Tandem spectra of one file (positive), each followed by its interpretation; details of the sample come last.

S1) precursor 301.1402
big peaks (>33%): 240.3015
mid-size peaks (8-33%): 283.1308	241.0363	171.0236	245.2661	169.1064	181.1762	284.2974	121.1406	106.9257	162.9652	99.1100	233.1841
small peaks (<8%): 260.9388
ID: Composition C16H22NaO4+; not identified further. Another ion of the same compound would help confirm this. tR 24.1 min.

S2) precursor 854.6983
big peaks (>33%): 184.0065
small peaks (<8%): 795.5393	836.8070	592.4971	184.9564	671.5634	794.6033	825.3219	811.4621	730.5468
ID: Tentative composition C50H97NO7P+. This scan alone may not settle the call. Estimated probability 0.71. tR 24.1 min.

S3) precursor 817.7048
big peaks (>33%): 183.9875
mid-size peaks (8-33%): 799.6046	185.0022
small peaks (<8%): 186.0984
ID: Tentative composition C47H96N2O6P+. The selected precursor is its M+2 isotope peak. tR 24.2 min.

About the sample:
Organism: Homo sapiens
Instrument: LTQ Velos ETD
Study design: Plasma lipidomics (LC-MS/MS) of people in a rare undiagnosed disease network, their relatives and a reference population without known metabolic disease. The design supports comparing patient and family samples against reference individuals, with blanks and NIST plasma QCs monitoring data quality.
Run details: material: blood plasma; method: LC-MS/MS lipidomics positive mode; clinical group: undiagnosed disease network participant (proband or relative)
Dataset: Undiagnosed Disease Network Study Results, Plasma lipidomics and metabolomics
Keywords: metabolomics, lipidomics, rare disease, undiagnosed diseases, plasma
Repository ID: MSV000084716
